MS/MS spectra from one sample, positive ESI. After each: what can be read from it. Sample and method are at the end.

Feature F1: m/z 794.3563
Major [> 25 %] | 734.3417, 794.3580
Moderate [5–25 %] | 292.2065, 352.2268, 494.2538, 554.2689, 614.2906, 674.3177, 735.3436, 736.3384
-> No confident formula. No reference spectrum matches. Elutes at 343 s.

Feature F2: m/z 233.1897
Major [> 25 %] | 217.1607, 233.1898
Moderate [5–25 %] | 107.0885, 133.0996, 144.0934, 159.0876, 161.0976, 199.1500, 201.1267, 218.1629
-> Composition C16H25O+; not identified further. A better scan would help confirm this. Elutes at 339 s.

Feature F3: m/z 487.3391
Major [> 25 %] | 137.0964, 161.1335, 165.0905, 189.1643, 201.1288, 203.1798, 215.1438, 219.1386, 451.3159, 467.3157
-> Ion C30H47O5+, likely [M+H]+ of C30H46O5; structure open. Elutes at 354 s.

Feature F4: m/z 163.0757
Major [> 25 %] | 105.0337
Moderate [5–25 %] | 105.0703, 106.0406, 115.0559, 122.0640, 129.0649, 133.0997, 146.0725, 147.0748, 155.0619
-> Ion C10H11O2+, likely [M+H]+ of C10H10O2; structure open. Estimated probability 0.89. Elutes at 375 s.
Annotated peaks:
- 146.0725 = C10H10O+•
- 105.0703 = C8H9+ (C2H2O2 lost)
- 105.0337 = C7H5O+ (C3H6O lost)
Ranked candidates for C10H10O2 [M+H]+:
- Benzoylacetone, CC(=O)CC(=O)c1ccccc1 0.38
- CCC=Cc1ccc2ooc2c1 0.19
- 1-(7-methoxycyclohepta-1,3,4,6-tetraen-1-yl)ethanone, COC1=CC=C=CC=C1C(C)=O 0.05
- none of these 0.38

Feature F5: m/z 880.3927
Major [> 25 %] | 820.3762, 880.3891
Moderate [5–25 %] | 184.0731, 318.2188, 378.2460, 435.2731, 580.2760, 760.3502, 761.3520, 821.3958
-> No confident formula. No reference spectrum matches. Elutes at 352 s.

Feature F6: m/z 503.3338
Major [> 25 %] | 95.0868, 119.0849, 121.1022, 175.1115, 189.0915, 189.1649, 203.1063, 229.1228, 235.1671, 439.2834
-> Composition C30H47O6+; not identified further. A better scan would help confirm this. Elutes at 323 s.

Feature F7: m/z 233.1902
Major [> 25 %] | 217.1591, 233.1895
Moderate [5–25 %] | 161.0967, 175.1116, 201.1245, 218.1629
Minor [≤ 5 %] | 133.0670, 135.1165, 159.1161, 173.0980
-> Ion C16H25O+, likely [M+H]+ of C16H24O; structure open. A better scan would help confirm this. Estimated probability 0.80. Elutes at 395 s.
Annotated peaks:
- 233.1895 = C16H25O+ (precursor)
- 217.1591 = C15H21O+ (CH4 lost)
- 175.1116 = C12H15O+ (C4H10 lost)
- 161.0967 = C11H13O+ (C5H12 lost)
- 159.1161 = C12H15+ (C4H10O lost)
- 135.1165 = C10H15+ (C6H10O lost)

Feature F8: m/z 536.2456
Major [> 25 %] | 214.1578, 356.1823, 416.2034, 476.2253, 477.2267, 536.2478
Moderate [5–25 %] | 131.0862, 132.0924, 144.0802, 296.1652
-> Mass differences fit C2H4O2 to 476.2253, C6H12O6 to 356.1823. Small ions: 144.0802 C10H10N+, 131.0862 C10H11+. No confident formula. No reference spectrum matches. Elutes at 315 s.

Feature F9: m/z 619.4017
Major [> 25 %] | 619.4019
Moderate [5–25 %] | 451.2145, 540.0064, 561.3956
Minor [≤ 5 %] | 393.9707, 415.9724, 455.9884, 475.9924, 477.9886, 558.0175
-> Tentative composition C30H60NaO11+. Elutes at 386 s.

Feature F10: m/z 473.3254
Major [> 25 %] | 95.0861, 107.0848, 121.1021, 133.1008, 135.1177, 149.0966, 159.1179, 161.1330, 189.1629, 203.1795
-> Composition C29H45O5+; not identified further. Elutes at 356 s.

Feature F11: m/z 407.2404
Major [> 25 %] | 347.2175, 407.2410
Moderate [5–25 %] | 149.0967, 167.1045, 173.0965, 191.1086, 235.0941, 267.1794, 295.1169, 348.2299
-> Tentative composition C21H36NaO6+. Estimated probability 0.59. Elutes at 396 s.
Annotated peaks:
- 407.2410 = C21H36NaO6+ (precursor)
- 348.2299 = C21H32O4+•
- 347.2175 = C19H32NaO4+ (C2H4O2 lost)
- 267.1794 = C12H27O6+
- 235.0941 = C11H16NaO4+
- 173.0965 = C12H13O+
- 167.1045 = C8H16NaO2+
- 149.0967 = C10H13O+

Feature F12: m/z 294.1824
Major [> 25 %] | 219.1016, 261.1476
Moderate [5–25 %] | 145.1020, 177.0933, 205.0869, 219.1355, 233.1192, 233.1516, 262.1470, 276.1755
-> Formula candidates: C13H29NO4P+ (score 0.12, explains 46%). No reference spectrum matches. Elutes at 308 s.

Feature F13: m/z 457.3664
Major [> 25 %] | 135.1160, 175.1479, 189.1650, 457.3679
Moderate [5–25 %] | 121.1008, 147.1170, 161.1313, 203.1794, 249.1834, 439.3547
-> Composition C30H49O3+; not identified further. Estimated probability 0.99. Elutes at 381 s.
Annotated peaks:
- 457.3679 = C30H49O3+ (precursor)
- 439.3547 = C30H47O2+ (H2O lost)
- 249.1834 = C16H25O2+
- 203.1794 = C15H23+
- 175.1479 = C13H19+
- 147.1170 = C11H15+
- 135.1160 = C10H15+
- 121.1008 = C9H13+

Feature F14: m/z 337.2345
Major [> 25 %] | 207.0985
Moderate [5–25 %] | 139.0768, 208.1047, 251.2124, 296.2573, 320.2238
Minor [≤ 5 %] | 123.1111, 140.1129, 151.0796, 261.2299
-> Tentatively Dibutyl sebacate, CCCCOC(=O)CCCCCCCCC(=O)OCCCC (C18H34O4, [M+Na]+). Likely class: Fatty Acyls. Estimated probability 0.57. Elutes at 389 s.
Annotated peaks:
- 207.0985 = C10H16NaO3+
Ranked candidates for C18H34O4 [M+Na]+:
- Dibutyl sebacate, CCCCOC(=O)CCCCCCCCC(=O)OCCCC 0.57
- Dimethyl hexadecanedioate, COC(=O)CCCCCCCCCCCCCCC(=O)OC 0.06
- none of these 0.37

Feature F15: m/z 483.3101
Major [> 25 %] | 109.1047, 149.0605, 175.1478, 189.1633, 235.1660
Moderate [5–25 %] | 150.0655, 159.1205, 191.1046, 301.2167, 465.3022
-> Tentative composition C30H43O5+. Another ion of the same compound would help confirm this. Elutes at 351 s.

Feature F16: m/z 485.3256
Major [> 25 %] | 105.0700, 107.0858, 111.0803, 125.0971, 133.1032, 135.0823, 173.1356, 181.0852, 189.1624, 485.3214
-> Composition C30H45O5+; not identified further. Elutes at 322 s.

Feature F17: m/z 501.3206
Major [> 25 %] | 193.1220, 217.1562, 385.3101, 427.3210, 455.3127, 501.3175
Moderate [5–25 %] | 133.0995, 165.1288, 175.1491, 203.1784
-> Composition C30H45O6+; not identified further. Elutes at 339 s.

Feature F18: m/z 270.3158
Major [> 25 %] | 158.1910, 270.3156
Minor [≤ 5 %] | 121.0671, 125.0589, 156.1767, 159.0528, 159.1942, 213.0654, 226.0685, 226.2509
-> Tentatively Dimethyldioctylammonium, CCCCCCCC[N+](C)(C)CCCCCCCC (C18H40N, [M]+). Likely class: Organonitrogen compounds. A better scan would help confirm this. Estimated probability 0.57. Elutes at 345 s.
Annotated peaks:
- 270.3156 = C18H40N+ (precursor)
- 158.1910 = C10H24N+
Ranked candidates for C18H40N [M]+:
- Dimethyldioctylammonium, CCCCCCCC[N+](C)(C)CCCCCCCC 0.57
- none of these 0.43

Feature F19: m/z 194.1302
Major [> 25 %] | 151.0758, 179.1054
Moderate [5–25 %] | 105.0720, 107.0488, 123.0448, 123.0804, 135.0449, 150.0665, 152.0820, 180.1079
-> Small ions: 151.0758 C9H11O2+, 123.0804 C8H11O+. No confident formula. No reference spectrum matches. Elutes at 380 s.

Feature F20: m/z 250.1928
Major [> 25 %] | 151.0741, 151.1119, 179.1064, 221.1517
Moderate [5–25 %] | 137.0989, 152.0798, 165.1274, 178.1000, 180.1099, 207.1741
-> Small ions: 165.1274 C11H17O+, 151.1119 C10H15O+. No confident formula. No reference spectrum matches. Elutes at 380 s.

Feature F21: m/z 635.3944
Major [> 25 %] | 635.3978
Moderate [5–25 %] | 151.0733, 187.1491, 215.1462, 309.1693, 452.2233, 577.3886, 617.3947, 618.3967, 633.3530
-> No confident formula. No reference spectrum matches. Elutes at 303 s.

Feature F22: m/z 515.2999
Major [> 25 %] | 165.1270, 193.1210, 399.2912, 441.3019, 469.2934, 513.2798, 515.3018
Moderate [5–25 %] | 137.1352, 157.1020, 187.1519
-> Composition C30H43O7+; not identified further. Elutes at 321 s.

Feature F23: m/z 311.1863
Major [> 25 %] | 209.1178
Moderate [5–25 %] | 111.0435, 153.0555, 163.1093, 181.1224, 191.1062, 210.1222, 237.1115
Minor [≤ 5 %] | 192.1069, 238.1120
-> Ion C17H27O5+, likely [M+H]+ of C17H26O5; structure open. A better scan would help confirm this. Estimated probability 0.80. Elutes at 304 s.
Annotated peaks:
- 237.1115 = C13H17O4+ (C4H10O lost)
- 209.1178 = C12H17O3+
- 191.1062 = C12H15O2+
- 181.1224 = C11H17O2+
- 111.0435 = C6H7O2+

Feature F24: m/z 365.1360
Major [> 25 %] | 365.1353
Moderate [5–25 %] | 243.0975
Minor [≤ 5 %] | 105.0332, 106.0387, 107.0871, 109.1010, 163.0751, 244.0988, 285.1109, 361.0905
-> Tentative composition C20H22NaO5+. A better scan would help confirm this. Elutes at 374 s.

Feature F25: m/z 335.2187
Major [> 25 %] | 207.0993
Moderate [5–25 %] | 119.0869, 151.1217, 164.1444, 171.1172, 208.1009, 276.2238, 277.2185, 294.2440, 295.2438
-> Tentative composition C18H32NaO4+. Estimated probability 0.87. Elutes at 371 s.
Annotated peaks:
- 207.0993 = C10H16NaO3+
- 171.1172 = C13H15+

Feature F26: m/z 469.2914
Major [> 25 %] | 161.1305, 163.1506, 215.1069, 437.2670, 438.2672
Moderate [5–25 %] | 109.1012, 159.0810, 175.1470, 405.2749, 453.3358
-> Tentative composition C27H42NaO5+. Estimated probability 0.60. Elutes at 358 s.
Annotated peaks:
- 437.2670 = C26H38NaO4+ (CH4O lost)
- 405.2749 = C26H38NaO2+ (CH2O2 + H2O lost)
- 215.1069 = C14H15O2+
- 175.1470 = C13H19+
- 159.0810 = C11H11O+
- 109.1012 = C8H13+

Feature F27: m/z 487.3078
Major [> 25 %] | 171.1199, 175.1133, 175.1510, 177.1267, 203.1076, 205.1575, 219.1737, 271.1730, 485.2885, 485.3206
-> Tentative composition C26H47O6S+. Elutes at 332 s.

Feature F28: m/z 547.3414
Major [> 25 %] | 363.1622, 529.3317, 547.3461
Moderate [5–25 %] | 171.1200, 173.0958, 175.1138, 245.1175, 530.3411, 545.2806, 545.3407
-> Tentative composition C36H43N4O+. Estimated probability 0.60. Elutes at 301 s.
Annotated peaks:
- 530.3411 = C36H42N4+•
- 529.3317 = C36H41N4+ (H2O lost)
- 363.1622 = C26H21NO+•
- 173.0958 = C12H13O+

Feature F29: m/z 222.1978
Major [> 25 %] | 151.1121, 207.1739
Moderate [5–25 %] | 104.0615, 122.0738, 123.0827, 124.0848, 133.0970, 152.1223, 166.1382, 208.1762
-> Small ions: 151.1121 C10H15O+. No confident formula. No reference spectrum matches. Elutes at 380 s.

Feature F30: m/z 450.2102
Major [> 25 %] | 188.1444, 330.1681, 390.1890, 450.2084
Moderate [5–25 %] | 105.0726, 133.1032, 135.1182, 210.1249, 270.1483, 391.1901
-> Mass differences fit C2H4O2 to 390.1890, C6H12O6 to 270.1483. No confident formula. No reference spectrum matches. Elutes at 301 s.

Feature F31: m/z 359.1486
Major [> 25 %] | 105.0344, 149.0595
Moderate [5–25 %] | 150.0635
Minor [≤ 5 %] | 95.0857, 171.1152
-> Tentatively Triethylene glycol dibenzoate, O=C(OCCOCCOCCOC(=O)c1ccccc1)c1ccccc1 (C20H22O6, [M+H]+). Another ion of the same compound would help confirm this. Estimated probability 0.53. Elutes at 338 s.
Annotated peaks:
- 149.0595 = C9H9O2+

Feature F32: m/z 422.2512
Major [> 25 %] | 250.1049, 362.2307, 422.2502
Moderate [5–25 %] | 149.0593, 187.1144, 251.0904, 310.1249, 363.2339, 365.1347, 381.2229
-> Mass differences fit C2H4O2 to 362.2307. No confident formula. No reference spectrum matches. Elutes at 377 s.

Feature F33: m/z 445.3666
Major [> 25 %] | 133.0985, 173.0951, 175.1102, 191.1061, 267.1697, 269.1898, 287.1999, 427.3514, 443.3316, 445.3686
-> Composition C29H49O3+; not identified further. A better scan would help confirm this. Elutes at 398 s.

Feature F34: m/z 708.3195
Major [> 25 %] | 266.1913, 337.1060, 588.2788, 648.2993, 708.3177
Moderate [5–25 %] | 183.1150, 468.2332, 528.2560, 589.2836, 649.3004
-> Mass differences fit C2H4O2 to 648.2993, C6H12O6 to 528.2560. No confident formula. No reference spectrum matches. Elutes at 335 s.

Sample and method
Organism: Atta texana
MS platform: maXis
Sample: extract: dichloromethane-methanol (2:1); material: ant trash material; setting: trash location TB; method: C18 reversed phase LC, maXis Q-TOF, ESI positive
Data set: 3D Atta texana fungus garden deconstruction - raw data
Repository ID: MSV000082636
